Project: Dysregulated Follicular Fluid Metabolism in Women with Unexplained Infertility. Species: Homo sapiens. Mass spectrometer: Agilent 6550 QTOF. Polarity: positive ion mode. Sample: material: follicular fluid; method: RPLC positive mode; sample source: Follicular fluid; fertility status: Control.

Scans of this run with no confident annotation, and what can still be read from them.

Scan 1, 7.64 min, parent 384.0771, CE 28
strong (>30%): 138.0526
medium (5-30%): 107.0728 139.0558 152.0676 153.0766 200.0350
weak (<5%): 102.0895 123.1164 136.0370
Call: [M+H]+ of C16H15F2N3O4S; best candidate, uncertain: Pantoprazole, COc1ccnc(CS(=O)c2nc3cc(OC(F)F)ccc3[nH]2)c1OC. Much of the strong signal is not assigned to this ion.

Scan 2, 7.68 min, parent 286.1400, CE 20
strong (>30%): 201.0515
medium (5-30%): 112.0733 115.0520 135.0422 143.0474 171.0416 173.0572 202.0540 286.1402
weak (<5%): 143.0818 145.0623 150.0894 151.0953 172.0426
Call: Composition C17H20NO3+; not identified further. A better scan would help confirm this. Much of the strong signal is not assigned to this ion.

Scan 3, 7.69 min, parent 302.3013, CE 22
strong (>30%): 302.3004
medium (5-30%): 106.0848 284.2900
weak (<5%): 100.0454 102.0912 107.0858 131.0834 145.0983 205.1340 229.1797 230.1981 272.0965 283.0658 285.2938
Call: Precursor loses H2O to 284.2900. Fragments with one fitting formula: 102.0912 C5H12NO+. Formula: undetermined. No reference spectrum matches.

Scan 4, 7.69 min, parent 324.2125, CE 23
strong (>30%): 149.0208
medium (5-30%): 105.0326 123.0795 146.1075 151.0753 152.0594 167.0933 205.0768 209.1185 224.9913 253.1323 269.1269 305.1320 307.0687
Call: Composition C18H30NO4+; not identified further. A better scan would help confirm this. Much of the strong signal is not assigned to this ion.

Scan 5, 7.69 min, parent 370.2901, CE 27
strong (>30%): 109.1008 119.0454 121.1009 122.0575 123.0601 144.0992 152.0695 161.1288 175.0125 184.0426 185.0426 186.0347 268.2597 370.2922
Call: Ion formula probably C21H40NO4+. A better scan would help confirm this. Much of the strong signal is not assigned to this ion.

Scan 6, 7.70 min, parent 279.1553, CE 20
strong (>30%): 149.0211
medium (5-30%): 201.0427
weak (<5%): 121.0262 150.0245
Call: Composition C16H23O4+; not identified further. A better scan would help confirm this. Much of the strong signal is not assigned to this ion.

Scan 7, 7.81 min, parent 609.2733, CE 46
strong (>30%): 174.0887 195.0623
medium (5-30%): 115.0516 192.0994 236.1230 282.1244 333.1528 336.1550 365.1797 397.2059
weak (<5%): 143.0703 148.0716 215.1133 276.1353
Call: Composition C33H41N2O9+; not identified further.

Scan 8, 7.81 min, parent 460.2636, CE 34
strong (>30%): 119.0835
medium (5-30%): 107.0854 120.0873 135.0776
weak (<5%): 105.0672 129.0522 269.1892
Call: Ion formula probably C26H38NO6+. A better scan would help confirm this. Much of the strong signal is not assigned to this ion.

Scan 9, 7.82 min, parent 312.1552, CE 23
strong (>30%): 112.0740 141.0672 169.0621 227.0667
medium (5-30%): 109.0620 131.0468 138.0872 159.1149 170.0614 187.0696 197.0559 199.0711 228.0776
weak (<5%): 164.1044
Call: Composition C19H22NO3+; not identified further. A better scan would help confirm this. Much of the strong signal is not assigned to this ion.

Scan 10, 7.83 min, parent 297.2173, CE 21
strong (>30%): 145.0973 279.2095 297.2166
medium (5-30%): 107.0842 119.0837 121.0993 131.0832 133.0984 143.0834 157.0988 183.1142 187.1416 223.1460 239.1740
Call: Fragments with one fitting formula: 143.0834 C11H11+, 121.0993 C9H13+, 119.0837 C9H11+, 107.0842 C8H11+. Formula: undetermined. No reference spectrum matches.

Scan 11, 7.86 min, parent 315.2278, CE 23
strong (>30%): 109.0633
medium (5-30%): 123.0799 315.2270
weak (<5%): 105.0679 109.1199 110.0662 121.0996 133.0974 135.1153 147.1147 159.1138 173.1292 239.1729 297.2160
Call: Ion formula probably C21H31O2+. This ion alone may not settle the call.
Annotated peaks: 109.0633 C7H9O+; 123.0799 C8H11O+; 315.2270 C21H31O2+ precursor

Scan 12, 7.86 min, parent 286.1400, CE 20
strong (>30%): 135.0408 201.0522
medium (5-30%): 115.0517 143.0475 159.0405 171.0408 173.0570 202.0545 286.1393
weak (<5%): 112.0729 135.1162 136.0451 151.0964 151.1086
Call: Composition C17H20NO3+; not identified further. Likely class: Benzodioxoles. A better scan would help confirm this.
Annotated peaks: 143.0475 C10H7O+; 201.0522 C12H9O3+ loss of C5H11N; 286.1393 C17H20NO3+ precursor

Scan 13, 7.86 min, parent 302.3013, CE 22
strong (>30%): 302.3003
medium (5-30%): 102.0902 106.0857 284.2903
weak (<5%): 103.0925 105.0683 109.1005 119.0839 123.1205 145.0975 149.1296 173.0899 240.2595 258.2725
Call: Precursor loses H2O to 284.2903. Formula: undetermined. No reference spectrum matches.

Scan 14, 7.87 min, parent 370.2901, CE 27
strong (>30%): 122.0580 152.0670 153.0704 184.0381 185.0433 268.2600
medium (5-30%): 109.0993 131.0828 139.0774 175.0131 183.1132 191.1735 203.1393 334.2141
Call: Composition C21H40NO4+; not identified further. A better scan would help confirm this. Much of the strong signal is not assigned to this ion.

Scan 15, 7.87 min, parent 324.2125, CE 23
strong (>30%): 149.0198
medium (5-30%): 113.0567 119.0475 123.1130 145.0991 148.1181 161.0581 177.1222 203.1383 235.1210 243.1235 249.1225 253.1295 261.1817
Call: Ion formula probably C18H30NO4+. A better scan would help confirm this. Much of the strong signal is not assigned to this ion.

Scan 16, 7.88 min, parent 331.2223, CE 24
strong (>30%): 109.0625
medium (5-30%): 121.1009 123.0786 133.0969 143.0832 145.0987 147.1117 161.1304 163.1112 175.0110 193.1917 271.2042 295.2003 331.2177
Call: Composition C21H31O3+; not identified further. A better scan would help confirm this. Much of the strong signal is not assigned to this ion.

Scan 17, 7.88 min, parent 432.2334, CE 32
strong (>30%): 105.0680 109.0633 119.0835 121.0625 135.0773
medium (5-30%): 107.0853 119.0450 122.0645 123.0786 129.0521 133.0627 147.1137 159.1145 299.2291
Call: Ion formula probably C24H34NO6+. A better scan would help confirm this. Much of the strong signal is not assigned to this ion.

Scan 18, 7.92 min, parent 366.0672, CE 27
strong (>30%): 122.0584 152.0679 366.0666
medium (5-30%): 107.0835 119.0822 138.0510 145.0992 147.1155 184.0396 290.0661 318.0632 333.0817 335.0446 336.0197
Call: Composition C16H14F2N3O3S+; not identified further. Likely class: Benzimidazoles. A better scan would help confirm this.
Annotated peaks: 122.0584 C7H8NO+; 145.0992 C11H13+; 184.0396 C8H7FNO3+; 366.0666 C16H14F2N3O3S+ precursor
Chance of each structure for C16H15F2N3O4S [M+H-H2O]+: Pantoprazole, COc1ccnc(CS(=O)c2nc3cc(OC(F)F)ccc3[nH]2)c1OC (0.30); not listed (0.70)

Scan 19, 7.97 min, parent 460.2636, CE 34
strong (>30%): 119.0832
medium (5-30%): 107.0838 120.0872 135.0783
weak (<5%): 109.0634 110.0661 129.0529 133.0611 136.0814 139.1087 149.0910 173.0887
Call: Ion formula probably C26H38NO6+. A better scan would help confirm this. Much of the strong signal is not assigned to this ion.

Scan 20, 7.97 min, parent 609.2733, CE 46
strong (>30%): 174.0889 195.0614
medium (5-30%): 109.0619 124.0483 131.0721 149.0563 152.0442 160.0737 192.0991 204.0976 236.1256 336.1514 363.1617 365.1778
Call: Composition C33H41N2O9+; not identified further.

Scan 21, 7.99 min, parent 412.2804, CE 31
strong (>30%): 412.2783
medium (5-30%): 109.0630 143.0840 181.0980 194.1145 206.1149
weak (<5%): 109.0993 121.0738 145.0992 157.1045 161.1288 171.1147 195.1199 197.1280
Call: Fragments with one fitting formula: 171.1147 C13H15+, 145.0992 C11H13+, 143.0840 C11H11+. Formula: undetermined. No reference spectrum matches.

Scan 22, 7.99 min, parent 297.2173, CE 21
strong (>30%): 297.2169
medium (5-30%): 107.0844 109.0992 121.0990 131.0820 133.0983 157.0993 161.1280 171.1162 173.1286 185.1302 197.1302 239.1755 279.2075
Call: Composition C21H29O+; not identified further. A better scan would help confirm this.

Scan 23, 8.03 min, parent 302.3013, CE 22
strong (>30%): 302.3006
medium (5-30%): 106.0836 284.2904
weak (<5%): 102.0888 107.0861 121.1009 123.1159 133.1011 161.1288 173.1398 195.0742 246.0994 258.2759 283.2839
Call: Precursor loses H2O to 284.2904. Formula: undetermined. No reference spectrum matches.

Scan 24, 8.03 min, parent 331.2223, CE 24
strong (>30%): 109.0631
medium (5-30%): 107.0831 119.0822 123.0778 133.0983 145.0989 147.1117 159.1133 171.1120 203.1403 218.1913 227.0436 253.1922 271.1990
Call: [M+H]+ of C21H30O3; best candidate, uncertain: hydroxyprogesterone, CC(=O)C1(O)CCC2C3CCC4=CC(=O)CCC4(C)C3CCC21C. Likely class: Steroids and steroid derivatives. A better scan would help confirm this.
Annotated peaks: 109.0631 C7H9O+; 203.1403 C14H19O+; 253.1922 C19H25+ loss of C2H6O3
Chance of each structure for C21H30O3 [M+H]+: hydroxyprogesterone, CC(=O)C1(O)CCC2C3CCC4=CC(=O)CCC4(C)C3CCC21C (0.52); 16alpha-hydroxyprogesterone, CC(=O)C1C(O)CC2C3CCC4=CC(=O)CCC4(C)C3CCC21C (0.10); CC(=O)C1CCC2(O)C3CCC4=CC(=O)CCC4(C)C3CCC12C (0.05); CC(=O)C1(O)CC(C)C2C3CCC4=CC(=O)CCC4C3CCC21C (0.04); 15beta-Hydroxyprogesterone, CC(=O)C1CC(O)C2C3CCC4=CC(=O)CCC4(C)C3CCC12C (0.03); not listed (0.26)

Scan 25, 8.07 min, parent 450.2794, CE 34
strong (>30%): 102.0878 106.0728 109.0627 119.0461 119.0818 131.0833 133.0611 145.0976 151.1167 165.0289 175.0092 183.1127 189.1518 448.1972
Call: Formula: undetermined. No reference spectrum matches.

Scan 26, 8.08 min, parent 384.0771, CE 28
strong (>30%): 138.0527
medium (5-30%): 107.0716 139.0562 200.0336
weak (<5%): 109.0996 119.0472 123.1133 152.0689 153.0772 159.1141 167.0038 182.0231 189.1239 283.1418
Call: [M+H]+ of C16H15F2N3O4S; best candidate, uncertain: Pantoprazole, COc1ccnc(CS(=O)c2nc3cc(OC(F)F)ccc3[nH]2)c1OC. Much of the strong signal is not assigned to this ion.

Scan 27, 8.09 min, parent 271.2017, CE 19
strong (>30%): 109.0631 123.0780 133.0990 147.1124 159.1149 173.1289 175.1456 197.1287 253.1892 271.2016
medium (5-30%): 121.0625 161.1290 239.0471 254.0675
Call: Formula: undetermined. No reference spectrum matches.

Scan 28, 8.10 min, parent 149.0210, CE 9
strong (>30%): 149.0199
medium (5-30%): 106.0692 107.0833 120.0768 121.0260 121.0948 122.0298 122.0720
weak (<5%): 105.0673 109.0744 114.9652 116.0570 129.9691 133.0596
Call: Precursor loses CO to 121.0260. Formula: undetermined. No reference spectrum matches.

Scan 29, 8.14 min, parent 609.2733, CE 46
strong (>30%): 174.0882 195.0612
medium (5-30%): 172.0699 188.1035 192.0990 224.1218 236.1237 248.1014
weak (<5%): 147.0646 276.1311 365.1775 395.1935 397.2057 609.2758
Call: Composition C33H41N2O9+; not identified further.
